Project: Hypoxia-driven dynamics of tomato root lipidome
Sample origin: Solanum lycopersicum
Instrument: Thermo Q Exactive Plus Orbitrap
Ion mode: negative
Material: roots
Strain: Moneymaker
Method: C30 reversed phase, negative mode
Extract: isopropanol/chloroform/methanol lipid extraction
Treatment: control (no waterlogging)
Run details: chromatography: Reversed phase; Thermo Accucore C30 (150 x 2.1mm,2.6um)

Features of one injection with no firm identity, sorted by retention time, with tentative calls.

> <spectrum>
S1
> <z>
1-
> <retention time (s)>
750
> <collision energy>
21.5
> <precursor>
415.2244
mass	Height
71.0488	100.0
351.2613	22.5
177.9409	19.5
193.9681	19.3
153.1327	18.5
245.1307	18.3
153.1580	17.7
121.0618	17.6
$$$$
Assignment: Best ion formula, uncertain: C23H31N2O5-. Another ion of the same compound would help confirm this.

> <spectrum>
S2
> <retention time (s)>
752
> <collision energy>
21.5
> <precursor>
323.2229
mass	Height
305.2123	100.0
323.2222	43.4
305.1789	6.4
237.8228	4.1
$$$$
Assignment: Likely formula C19H32O4 ([M-H]-, ion C19H31O4-).
Assigned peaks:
  323.2222 C19H31O4- (precursor)
  305.2123 C19H29O3-

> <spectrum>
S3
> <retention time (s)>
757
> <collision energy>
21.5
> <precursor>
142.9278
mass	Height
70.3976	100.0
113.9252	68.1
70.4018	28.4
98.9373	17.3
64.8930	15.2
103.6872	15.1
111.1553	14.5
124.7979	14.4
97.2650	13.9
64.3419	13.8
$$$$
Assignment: Likely inorganic or metal-containing ion. A better scan would help confirm this. The spectrum may be mixed.

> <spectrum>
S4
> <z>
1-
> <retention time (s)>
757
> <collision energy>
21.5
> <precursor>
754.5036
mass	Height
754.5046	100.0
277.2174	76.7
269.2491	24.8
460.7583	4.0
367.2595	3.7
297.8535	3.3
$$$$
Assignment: Likely formula C41H74NO9P ([M-H]-, ion C41H73NO9P-).
Assigned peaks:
  754.5046 C41H73NO9P- (precursor)
  277.2174 C18H29O2-
  269.2491 C17H33O2-

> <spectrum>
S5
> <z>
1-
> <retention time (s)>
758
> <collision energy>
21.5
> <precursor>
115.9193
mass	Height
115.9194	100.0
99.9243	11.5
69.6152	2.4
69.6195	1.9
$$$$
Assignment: Likely inorganic or metal-containing ion. A better scan would help confirm this.

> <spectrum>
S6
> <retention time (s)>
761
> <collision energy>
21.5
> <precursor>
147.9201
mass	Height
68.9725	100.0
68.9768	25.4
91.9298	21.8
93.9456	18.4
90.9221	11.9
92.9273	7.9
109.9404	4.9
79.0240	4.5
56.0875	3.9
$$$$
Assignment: Likely inorganic or metal-containing ion.

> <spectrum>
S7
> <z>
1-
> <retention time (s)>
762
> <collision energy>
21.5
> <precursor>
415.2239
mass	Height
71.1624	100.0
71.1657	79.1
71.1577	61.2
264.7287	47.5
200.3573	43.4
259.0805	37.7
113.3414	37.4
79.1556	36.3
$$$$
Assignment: Best ion formula, uncertain: C23H31N2O5-. Another ion of the same compound would help confirm this. Much of the strong signal is not assigned to this ion.

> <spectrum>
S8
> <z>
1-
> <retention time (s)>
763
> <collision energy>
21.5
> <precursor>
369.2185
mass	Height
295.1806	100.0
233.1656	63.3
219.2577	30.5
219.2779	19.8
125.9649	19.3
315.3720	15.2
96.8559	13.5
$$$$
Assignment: Best ion formula, uncertain: C22H29N2O3-. A better scan would help confirm this.
Assigned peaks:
  295.1806 C19H23N2O-
  233.1656 C14H21N2O-
